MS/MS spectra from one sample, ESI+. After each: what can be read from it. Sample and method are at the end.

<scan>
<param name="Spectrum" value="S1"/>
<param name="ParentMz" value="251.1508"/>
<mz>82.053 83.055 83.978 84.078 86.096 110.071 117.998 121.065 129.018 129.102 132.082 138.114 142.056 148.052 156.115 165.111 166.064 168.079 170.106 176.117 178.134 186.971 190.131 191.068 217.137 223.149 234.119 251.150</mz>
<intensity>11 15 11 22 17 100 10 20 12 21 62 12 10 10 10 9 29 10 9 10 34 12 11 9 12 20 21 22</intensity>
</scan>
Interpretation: Best ion formula, uncertain: C12H19N4O2+. This scan alone may not settle the call. RT = 1.3 min

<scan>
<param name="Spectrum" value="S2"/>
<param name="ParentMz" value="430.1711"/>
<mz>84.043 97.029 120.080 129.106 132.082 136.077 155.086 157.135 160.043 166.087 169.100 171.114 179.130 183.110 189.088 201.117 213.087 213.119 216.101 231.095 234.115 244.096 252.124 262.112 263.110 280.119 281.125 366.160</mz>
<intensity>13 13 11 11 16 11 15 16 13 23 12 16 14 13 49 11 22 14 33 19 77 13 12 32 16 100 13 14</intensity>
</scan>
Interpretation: Composition C19H28NO10+; not identified further. This scan alone may not settle the call. RT = 1.3 min

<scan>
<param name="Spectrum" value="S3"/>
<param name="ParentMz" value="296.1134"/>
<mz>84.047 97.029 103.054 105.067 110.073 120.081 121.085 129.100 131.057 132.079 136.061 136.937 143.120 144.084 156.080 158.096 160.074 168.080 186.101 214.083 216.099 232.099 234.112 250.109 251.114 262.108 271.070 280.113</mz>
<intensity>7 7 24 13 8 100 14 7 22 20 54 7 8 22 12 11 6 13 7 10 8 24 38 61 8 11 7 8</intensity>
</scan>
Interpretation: Ion C14H18NO6+, likely [M+H]+ of C14H17NO6; structure open. RT = 1.3 min.
Peak formulas, by exact mass: 234.112 = C13H16NO3+ loss of CH2O3; 214.083 = C10H14O5+•; 168.080 = C12H10N+ loss of C2H8O6; 158.096 = C11H12N+ loss of C3H6O6; 156.080 = C11H10N+ loss of C3H8O6; 120.081 = C8H10N+ loss of C6H8O6; 103.054 = C8H7+ loss of C6H11NO6; 97.029 = C5H5O2+ loss of C9H13NO4
Possible structures for C14H17NO6 [M+H]+ (probability): 2-[[(1R)-1-carboxy-2-phenylethyl]amino]pentanedioic acid, O=C(O)CCC(NC(Cc1ccccc1)C(=O)O)C(=O)O: 19%; not listed: 81%

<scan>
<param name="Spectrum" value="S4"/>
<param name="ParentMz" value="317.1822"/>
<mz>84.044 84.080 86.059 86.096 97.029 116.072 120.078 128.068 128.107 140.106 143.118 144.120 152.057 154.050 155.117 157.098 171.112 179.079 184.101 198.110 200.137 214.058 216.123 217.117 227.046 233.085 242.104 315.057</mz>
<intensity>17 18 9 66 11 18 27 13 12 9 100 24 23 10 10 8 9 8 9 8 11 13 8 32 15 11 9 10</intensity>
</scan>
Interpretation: Ion C13H25N4O5+, likely [M+H]+ of C13H24N4O5; structure open. This scan alone may not settle the call. RT = 1.2 min.
Peak formulas, by exact mass: 217.117 = C9H17N2O4+ loss of C4H8N2O; 216.123 = C10H18NO4+ loss of C3H7N3O; 214.058 = C8H10N2O5+•; 171.112 = C8H15N2O2+ loss of C5H10N2O3; 155.117 = C8H15N2O+ loss of C5H10N2O4; 154.050 = C7H8NO3+ loss of C6H17N3O2; 143.118 = C7H15N2O+ loss of C6H10N2O4; 140.106 = C8H14NO+ loss of C5H11N3O4; 128.107 = C7H14NO+ loss of C6H11N3O4; 97.029 = C5H5O2+; 86.096 = C5H12N+; 84.080 = C5H10N+; 84.044 = C4H6NO+
Possible structures for C13H24N4O5 [M+H]+ (probability): Gly-Leu-Gln, CC(C)CC(NC(=O)CN)C(=O)NC(CCC(N)=O)C(=O)O: 14%; Gly-Ile-Gln, CCC(C)C(NC(=O)CN)C(=O)NC(CCC(N)=O)C(=O)O: 10%; not listed: 76%

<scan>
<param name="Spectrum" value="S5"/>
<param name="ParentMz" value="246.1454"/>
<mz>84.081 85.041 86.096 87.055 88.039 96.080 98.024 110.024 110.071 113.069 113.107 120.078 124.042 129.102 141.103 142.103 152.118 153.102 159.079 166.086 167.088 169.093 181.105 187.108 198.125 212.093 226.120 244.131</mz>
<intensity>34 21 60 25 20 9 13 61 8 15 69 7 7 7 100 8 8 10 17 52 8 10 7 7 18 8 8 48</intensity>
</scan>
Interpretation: [M+H]+ of C10H19N3O4; a weak lead is Asn-Leu, CC(C)CC(NC(=O)C(N)CC(N)=O)C(=O)O or something close to it. Class: Carboxylic acids and derivatives. RT = 1.2 min.
Peak formulas, by exact mass: 198.125 = C9H16N3O2+ loss of CH4O2; 187.108 = C8H15N2O3+ loss of C2H5NO; 166.086 = C9H12NO2+ loss of CH8N2O2; 159.079 = C9H9N3+•; 153.102 = C8H13N2O+ loss of C2H7NO3; 152.118 = C8H14N3+ loss of C2H6O4; 141.103 = C7H13N2O+ loss of C3H7NO3; 129.102 = C6H13N2O+ loss of C4H7NO3; 113.107 = C6H13N2+ loss of C4H7NO4; 110.071 = C5H8N3+ loss of C5H12O4; 110.024 = C5H4NO2+ loss of C5H16N2O2; 98.024 = C4H4NO2+ loss of C6H16N2O2; 88.039 = C3H6NO2+ loss of C7H14N2O2; 87.055 = C3H7N2O+ loss of C7H13NO3; 86.096 = C5H12N+ loss of C5H8N2O4; 84.081 = C5H10N+ loss of C5H10N2O4
Possible structures for C10H19N3O4 [M+H]+ (probability): Asn-Leu, CC(C)CC(NC(=O)C(N)CC(N)=O)C(=O)O: 41%; Asparaginyl-Isoleucine, CCC(C)C(NC(=O)C(N)CC(N)=O)C(=O)O: 3%; not listed: 56%

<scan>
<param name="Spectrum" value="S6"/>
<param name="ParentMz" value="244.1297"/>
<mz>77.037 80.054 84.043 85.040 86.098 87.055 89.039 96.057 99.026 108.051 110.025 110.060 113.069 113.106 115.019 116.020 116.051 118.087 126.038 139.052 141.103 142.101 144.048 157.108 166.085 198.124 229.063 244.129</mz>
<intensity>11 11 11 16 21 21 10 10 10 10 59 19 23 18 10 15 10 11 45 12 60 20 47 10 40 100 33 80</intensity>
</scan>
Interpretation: Best ion formula, uncertain: C10H18N3O4+. This scan alone may not settle the call. RT = 1.1 min

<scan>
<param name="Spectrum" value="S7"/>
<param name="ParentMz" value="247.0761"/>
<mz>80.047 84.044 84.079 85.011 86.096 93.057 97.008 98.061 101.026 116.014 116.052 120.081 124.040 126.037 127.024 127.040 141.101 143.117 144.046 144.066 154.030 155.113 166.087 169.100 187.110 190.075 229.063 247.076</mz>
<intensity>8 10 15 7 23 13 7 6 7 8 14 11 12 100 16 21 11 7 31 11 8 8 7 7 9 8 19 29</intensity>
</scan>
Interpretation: Best ion formula, uncertain: C9H15N2O4S+. This scan alone may not settle the call. RT = 1.1 min.
Peak formulas, by exact mass: 247.076 = C9H15N2O4S+ precursor; 229.063 = C9H13N2O3S+ loss of H2O; 166.087 = C9H12NO2+ loss of H3NO2S; 143.117 = C7H15N2O+ loss of C2O3S; 126.037 = C6H8NS+ loss of C3H7NO4; 120.081 = C8H10N+ loss of CH5NO4S; 116.052 = C5H10NS+ loss of C4H5NO4; 98.061 = C5H8NO+ loss of C4H7NO3S; 93.057 = C6H7N+•; 86.096 = C5H12N+ loss of C4H3NO4S; 85.011 = C4H5S+ loss of C5H10N2O4; 84.044 = C4H6NO+ loss of C5H9NO3S

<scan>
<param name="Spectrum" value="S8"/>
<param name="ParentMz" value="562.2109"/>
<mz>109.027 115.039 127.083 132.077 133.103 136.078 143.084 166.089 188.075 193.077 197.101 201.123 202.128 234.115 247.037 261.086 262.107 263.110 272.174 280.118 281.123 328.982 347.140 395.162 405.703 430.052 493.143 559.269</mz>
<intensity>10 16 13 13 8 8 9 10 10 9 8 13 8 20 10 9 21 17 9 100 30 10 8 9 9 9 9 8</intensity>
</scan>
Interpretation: Best ion formula, uncertain: C24H36NO14+. This scan alone may not settle the call. RT = 1.3 min.
Peak formulas, by exact mass: 280.118 = C14H18NO5+; 262.107 = C14H16NO4+; 197.101 = C7H17O6+; 115.039 = C5H7O3+

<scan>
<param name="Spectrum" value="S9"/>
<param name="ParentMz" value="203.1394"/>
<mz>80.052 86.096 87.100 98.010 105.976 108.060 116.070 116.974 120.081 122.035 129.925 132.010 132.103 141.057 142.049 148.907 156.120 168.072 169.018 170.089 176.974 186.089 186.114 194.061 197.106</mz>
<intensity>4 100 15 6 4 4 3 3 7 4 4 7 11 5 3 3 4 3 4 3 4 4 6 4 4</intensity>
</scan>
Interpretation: Ion C9H19N2O3+, likely [M+H]+ of C9H18N2O3; structure open. Class: Carboxylic acids and derivatives. This scan alone may not settle the call. RT = 1.1 min.
Peak formulas, by exact mass: 120.081 = C8H10N+ loss of CH9NO3; 86.096 = C5H12N+ loss of C4H7NO3
Possible structures for C9H18N2O3 [M+H]+ (probability): Ala-Leu, CC(C)CC(NC(=O)C(C)N)C(=O)O: 8%; Ala-Ile, CCC(C)C(NC(=O)C(C)N)C(=O)O: 6%; Leu-ala, CC(C)CC(N)C(=O)NC(C)C(=O)O: 5%; not listed: 81%

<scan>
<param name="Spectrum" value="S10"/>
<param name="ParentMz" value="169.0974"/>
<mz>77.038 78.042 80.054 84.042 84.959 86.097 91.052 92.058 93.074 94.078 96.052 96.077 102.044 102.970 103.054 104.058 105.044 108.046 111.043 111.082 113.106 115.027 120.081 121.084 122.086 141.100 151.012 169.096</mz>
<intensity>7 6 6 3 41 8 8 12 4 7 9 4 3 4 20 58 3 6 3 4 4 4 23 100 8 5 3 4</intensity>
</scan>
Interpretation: Best ion formula, uncertain: C8H13N2O2+. Some main peaks are unassigned, so the spectrum may be mixed. RT = 1.2 min

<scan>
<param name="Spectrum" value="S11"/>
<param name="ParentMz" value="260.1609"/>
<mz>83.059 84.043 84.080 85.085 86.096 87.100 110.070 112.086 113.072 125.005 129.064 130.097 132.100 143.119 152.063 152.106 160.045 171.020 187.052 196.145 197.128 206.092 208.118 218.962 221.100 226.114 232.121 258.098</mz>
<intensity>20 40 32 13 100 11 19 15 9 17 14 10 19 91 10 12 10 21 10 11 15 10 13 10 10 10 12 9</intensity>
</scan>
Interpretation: Ion C11H22N3O4+, likely [M+H]+ of C11H21N3O4; structure open. Class: Carboxylic acids and derivatives. RT = 1.2 min.
Peak formulas, by exact mass: 197.128 = C10H17N2O2+ loss of CH5NO2; 196.145 = C10H18N3O+ loss of CH2O2 + H2O; 152.106 = C9H14NO+ loss of C2H8N2O3; 143.119 = C7H15N2O+ loss of C4H7NO3; 130.097 = C5H12N3O+ loss of C6H10O3; 110.070 = C5H8N3+ loss of C6H14O4; 86.096 = C5H12N+ loss of C6H10N2O4; 83.059 = C4H7N2+ loss of C7H15NO4
Possible structures for C11H21N3O4 [M+H]+ (probability): Gly-Ile-Ala, CCC(C)C(NC(=O)CN)C(=O)NC(C)C(=O)O: 34%; Ala-Gly-Ile, CCC(C)C(NC(=O)CNC(=O)C(C)N)C(=O)O: 7%; not listed: 59%

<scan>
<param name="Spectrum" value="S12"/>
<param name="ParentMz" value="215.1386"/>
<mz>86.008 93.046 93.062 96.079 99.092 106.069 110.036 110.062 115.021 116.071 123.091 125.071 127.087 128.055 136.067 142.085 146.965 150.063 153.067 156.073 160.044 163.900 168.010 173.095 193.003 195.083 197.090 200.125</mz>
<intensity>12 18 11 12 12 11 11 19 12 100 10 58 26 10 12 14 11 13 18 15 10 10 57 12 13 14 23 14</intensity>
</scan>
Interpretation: Best ion formula, uncertain: C10H19N2O3+. Some main peaks are unassigned, so the spectrum may be mixed. RT = 1.0 min

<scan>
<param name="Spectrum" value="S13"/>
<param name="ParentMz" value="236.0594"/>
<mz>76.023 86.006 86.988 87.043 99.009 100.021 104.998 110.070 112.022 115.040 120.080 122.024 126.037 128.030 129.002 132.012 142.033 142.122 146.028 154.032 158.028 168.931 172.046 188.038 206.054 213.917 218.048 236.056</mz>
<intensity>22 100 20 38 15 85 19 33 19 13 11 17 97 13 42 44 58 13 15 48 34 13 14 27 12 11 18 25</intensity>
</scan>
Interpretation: Ion C8H14NO5S+, likely [M+H]+ of C8H13NO5S; structure open. This scan alone may not settle the call. RT = 1.1 min.
Peak formulas, by exact mass: 236.056 = C8H14NO5S+ precursor; 218.048 = C8H12NO4S+ loss of H2O; 188.038 = C7H10NO3S+ loss of CH4O2; 154.032 = C7H8NOS+ loss of CH6O4; 146.028 = C5H8NO2S+ loss of C3H6O3; 132.012 = C4H6NO2S+ loss of C4H8O3; 126.037 = C6H8NS+ loss of C2H6O5; 122.024 = C6H4NO2+ loss of C2H10O3S; 120.080 = C8H10N+ loss of H4O5S; 115.040 = C5H7O3+ loss of C3H7NO2S; 112.022 = C5H6NS+ loss of C3H8O5; 100.021 = C4H6NS+ loss of C4H8O5; 87.043 = C4H7O2+ loss of C4H7NO3S; 86.006 = C3H4NS+ loss of C5H10O5

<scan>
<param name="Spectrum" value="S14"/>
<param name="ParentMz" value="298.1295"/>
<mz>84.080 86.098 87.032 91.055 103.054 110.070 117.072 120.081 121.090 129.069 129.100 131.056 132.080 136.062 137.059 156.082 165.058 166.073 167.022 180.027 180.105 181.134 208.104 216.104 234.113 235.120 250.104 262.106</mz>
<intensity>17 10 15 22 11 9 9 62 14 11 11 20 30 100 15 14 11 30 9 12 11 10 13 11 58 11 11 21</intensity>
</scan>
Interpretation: Ion C14H20NO6+, likely [M+H]+ of C14H19NO6; structure open. RT = 1.2 min.
Peak formulas, by exact mass: 262.106 = C14H16NO4+ loss of 2 H2O; 235.120 = C13H17NO3+•; 234.113 = C13H16NO3+ loss of CH2O2 + H2O; 165.058 = C12H7N+•; 137.059 = C8H9O2+ loss of C6H11NO4; 132.080 = C9H10N+ loss of C5H10O6; 129.069 = C10H9+ loss of C4H11NO6; 120.081 = C8H10N+ loss of C6H10O6; 103.054 = C8H7+ loss of C6H13NO6; 91.055 = C7H7+; 84.080 = C5H10N+
Possible structures for C14H19NO6 [M+H]+ (probability): O=C(O)C(Cc1ccccc1)NCC1(O)OCC(O)C1O: 38%; O=CC(O)C(O)C(O)CNC(Cc1ccccc1)C(=O)O (in silico): 3%; not listed: 59%

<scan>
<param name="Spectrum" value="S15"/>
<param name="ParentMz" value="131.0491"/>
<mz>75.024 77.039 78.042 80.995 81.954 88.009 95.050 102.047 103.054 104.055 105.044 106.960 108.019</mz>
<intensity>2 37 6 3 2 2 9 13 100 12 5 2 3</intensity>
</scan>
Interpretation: Composition C9H7O+; not identified further. This scan alone may not settle the call. RT = 1.1 min.
Peak formulas, by exact mass: 103.054 = C8H7+ loss of CO; 102.047 = C8H6+•; 77.039 = C6H5+ loss of C3H2O

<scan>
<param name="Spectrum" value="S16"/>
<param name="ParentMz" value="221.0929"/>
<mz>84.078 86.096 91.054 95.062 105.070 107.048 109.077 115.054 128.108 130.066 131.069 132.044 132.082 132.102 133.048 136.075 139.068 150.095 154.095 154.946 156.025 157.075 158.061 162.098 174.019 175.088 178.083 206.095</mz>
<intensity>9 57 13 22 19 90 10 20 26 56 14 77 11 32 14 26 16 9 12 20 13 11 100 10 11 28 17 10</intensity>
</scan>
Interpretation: Composition C11H13N2O3+; not identified further. RT = 1.2 min

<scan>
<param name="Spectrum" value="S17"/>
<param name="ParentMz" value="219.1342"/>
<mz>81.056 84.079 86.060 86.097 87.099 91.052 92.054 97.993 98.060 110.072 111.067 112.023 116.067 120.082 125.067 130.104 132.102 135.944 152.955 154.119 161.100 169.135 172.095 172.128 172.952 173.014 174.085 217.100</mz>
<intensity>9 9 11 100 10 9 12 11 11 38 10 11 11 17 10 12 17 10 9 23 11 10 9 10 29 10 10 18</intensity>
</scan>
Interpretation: Composition C9H19N2O4+; not identified further. This scan alone may not settle the call. RT = 1.0 min

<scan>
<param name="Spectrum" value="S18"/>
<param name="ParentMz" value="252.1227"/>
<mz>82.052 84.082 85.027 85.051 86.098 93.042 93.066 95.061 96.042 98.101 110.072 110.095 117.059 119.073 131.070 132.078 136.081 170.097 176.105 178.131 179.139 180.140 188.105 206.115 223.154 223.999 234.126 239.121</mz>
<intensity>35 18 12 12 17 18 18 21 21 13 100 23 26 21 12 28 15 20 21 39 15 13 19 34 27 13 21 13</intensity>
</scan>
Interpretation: Ion C13H18NO4+, likely [M+H]+ of C13H17NO4; structure open. RT = 1.3 min

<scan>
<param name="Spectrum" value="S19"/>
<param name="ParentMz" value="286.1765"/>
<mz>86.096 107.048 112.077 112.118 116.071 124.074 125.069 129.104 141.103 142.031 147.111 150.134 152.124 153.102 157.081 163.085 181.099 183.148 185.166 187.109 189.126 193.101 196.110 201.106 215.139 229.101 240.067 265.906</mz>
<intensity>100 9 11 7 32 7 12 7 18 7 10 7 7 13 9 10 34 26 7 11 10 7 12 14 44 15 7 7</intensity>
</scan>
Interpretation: Ion C13H24N3O4+, likely [M+H]+ of C13H23N3O4; structure open. This scan alone may not settle the call. RT = 1.2 min.
Peak formulas, by exact mass: 215.139 = C10H19N2O3+ loss of C3H5NO; 153.102 = C8H13N2O+ loss of C5H11NO3; 141.103 = C7H13N2O+ loss of C6H11NO3; 116.071 = C5H10NO2+ loss of C8H14N2O2; 107.048 = C7H7O+ loss of C6H17N3O3; 86.096 = C5H12N+
Possible structures for C13H23N3O4 [M+H]+ (probability): CC(C)CC(N)C(=O)NCC(=O)N1CCCC1C(=O)O: 12%; Gly-Leu-Pro, CC(C)CC(NC(=O)CN)C(=O)N1CCCC1C(=O)O: 9%; Gly-Ile-Pro, CCC(C)C(NC(=O)CN)C(=O)N1CCCC1C(=O)O: 6%; Ile-Gly-Pro, CCC(C)C(N)C(=O)NCC(=O)N1CCCC1C(=O)O: 5%; not listed: 68%

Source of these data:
Source given for the study: multiple bacteria species
MS platform: maXis
Run details: medium: fecal culture medium with bile salts; strain: Stomatobaculum longum ACC2; method: polar C18 reverse phase, positive ESI, maXis Q-ToF; extract: methanol; time: 72 h anaerobic incubation; material: bacterial culture
Project: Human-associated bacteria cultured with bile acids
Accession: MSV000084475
